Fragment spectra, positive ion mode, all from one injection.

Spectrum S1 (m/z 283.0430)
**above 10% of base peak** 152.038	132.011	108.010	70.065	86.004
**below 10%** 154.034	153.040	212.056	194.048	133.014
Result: Ranked ion formulas (unconfirmed): C8H15N2O5S2+, score 0.46. By mass alone: 70.065 C4H8N+. Retention 3.0 min.

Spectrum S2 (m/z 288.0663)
**above 10% of base peak** 242.060 [C9H12N3O3S+ loss of CH2O2]	162.076 [C6H12NO4+ loss of C4H2N2OS]	116.070 [C5H10NO2+ loss of C5H4N2O3S]	84.043 [C4H6NO+]	130.049 [C5H8NO3+ loss of C5H6N2O2S]	243.066	196.004	196.054 [C8H10N3OS+ loss of C2H4O4]	167.028 [C7H7N2OS+ loss of C3H7NO4]	225.034
Result: Likely formula C10H13N3O5S ([M+H]+, ion C10H14N3O5S+). Likely class: Carboxylic acids and derivatives. Retention 3.7 min.
Chance of each structure for C10H13N3O5S [M+H]+: 2-(1,3-thiazol-2-ylcarbamoylamino)hexanedioic acid, O=C(O)CCCC(NC(=O)Nc1nccs1)C(=O)O, p=7%; COC(=O)CCC(NC(=O)Nc1nccs1)C(=O)O, p=5%; something else, p=88%

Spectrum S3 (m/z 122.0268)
**above 10% of base peak** 122.027 [C3H8NO2S+ precursor]	76.022 [C2H6NS+ loss of CH2O2]
**below 10%** 105.001 [C3H5O2S+ loss of NH3]	106.032	58.996
Result: Likely formula C3H7NO2S ([M+H]+, ion C3H8NO2S+). Likely class: Carboxylic acids and derivatives. Retention 3.8 min.
Chance of each structure for C3H7NO2S [M+H]+: Cysteine, NC(CS)C(=O)O, p=15%; something else, p=85%

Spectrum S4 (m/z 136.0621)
**above 10% of base peak** 136.062 [C5H6N5+ precursor]	119.035 [C5H3N4+ loss of NH3]
**below 10%** 91.055	94.039 [C4H4N3+ loss of CH2N2]	110.034	121.038	68.014	56.967	90.017	111.058
Result: Ion formula C5H6N5+; adduct and structure open. A better scan would help confirm this. Retention 3.1 min.

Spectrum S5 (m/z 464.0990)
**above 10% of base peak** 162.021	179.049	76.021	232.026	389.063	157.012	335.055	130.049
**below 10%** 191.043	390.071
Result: Ranked ion formulas (unconfirmed): C16H22N3O11S+, score 0.09. Precursor loses C2H5NO2 to 389.063, C5H7NO3 to 335.055. By mass alone: 130.049 C5H8NO3+. Retention 3.4 min.

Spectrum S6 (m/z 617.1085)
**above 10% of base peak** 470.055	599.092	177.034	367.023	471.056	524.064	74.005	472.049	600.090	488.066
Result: Precursor loses H2O to 599.092. Retention 3.3 min.

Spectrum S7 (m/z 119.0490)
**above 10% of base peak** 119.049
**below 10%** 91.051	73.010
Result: Ion formula probably C8H7O+. A better scan would help confirm this. Retention 2.5 min.

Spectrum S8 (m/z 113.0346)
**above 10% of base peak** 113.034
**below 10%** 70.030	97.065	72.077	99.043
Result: Ion formula probably C4H5N2O2+. Retention 2.5 min.

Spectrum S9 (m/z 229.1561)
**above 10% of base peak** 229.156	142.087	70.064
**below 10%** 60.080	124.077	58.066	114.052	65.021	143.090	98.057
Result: Ranked ion formulas (unconfirmed): C11H21N2O3+, score 0.34. By mass alone: 142.087 C7H12NO2+, 60.080 C3H10N+, 58.066 C3H8N+. Retention 3.1 min.

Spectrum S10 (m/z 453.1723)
**above 10% of base peak** 132.102 [C6H14NO2+]	86.097 [C5H12N+]	258.060 [C10H12NO7+ loss of C7H17NO5]	240.051 [C10H10NO6+]	276.072 [C10H14NO8+ loss of C7H15NO4]	212.055 [C9H10NO5+]	84.043 [C4H6NO+]	174.040 [C6H8NO5+]	286.056	304.066 [C11H14NO9+ loss of C6H15NO3]
Result: Ion formula probably C17H29N2O12+. Likely class: Carboxylic acids and derivatives. Retention 3.0 min.

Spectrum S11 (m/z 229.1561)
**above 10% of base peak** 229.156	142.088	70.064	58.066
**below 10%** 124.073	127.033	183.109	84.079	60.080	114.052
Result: By mass alone: 58.066 C3H8N+. Retention 2.6 min.

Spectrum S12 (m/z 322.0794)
**above 10% of base peak** 212.057	194.045 [C9H8NO4+ loss of C2H8O6]	84.044 [C4H6NO+]	130.050 [C5H8NO3+ loss of C6H8O7]	240.050 [C10H10NO6+ loss of CH6O4]	102.055 [C4H8NO2+]	222.040 [C10H8NO5+ loss of CH8O5]	258.061 [C10H12NO7+ loss of CH2O2 + H2O]	174.040 [C6H8NO5+ loss of C5H8O5]	156.030 [C6H6NO4+ loss of C5H10O6]
Result: Likely formula C11H15NO10 ([M+H]+, ion C11H16NO10+). Likely class: Carboxylic acids and derivatives. Retention 2.7 min.
Chance of each structure for C11H15NO10 [M+H]+: O=C(O)CCC(NC(=O)CC(O)(CC(=O)O)C(=O)O)C(=O)O, p=30%; O=C(O)CCC(NC(=O)C(O)(CC(=O)O)CC(=O)O)C(=O)O, p=23%; NC(CCC(=O)O)C(=O)OC(CC(=O)O)(CC(=O)O)C(=O)O, p=5%; something else, p=42%

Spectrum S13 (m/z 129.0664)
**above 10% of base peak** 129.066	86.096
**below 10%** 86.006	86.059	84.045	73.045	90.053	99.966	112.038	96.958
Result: Ion formula probably C5H9N2O2+. The call may need more than this one scan. Retention 3.4 min.

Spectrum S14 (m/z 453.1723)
**above 10% of base peak** 132.102 [C6H14NO2+]	86.097 [C5H12N+]	84.044 [C4H6NO+]	258.062 [C10H12NO7+ loss of C7H17NO5]	240.052 [C13H8N2O3+•]	276.072 [C10H14NO8+ loss of C7H15NO4]	130.050 [C5H8NO3+]	212.055 [C9H10NO5+]	286.055
**below 10%** 222.039 [C10H8NO5+]
Result: Ion formula probably C17H29N2O12+. Likely class: Carboxylic acids and derivatives. Retention 2.5 min.

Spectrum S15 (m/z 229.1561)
**above 10% of base peak** 229.155 [C11H21N2O3+ precursor]	70.065 [C4H8N+ loss of C7H13NO3]	142.086 [C7H12NO2+ loss of C4H9NO]	60.081 [C3H10N+ loss of C8H11NO3]
**below 10%** 143.090	124.077	114.056 [C5H8NO2+ loss of C6H13NO]	98.064	84.045 [C4H6NO+ loss of C7H15NO2]	76.019
Result: Tentatively Tmap, CC(C(=O)N1CCCC1C(=O)[O-])[N+](C)(C)C (C11H21N2O3, [M]+). Likely class: Carboxylic acids and derivatives. Retention 3.7 min.
Chance of each structure for C11H20N2O3 [M]+: Tmap, CC(C(=O)N1CCCC1C(=O)[O-])[N+](C)(C)C, p=67%; something else, p=33%

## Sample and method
Species: Homo sapiens
Mass spectrometer: 6545 Q-TOF LC/MS
Preparation in this study: 5 million A549 cells extracted with cold methanol/water, lyophilized, redissolved in acetonitrile/water; Agilent 1290 UHPLC with Poroshell 120 SB-C18 column, Agilent 6545 Q-TOF.
Strain: A549
Material: lung cancer cell lysate
Dataset: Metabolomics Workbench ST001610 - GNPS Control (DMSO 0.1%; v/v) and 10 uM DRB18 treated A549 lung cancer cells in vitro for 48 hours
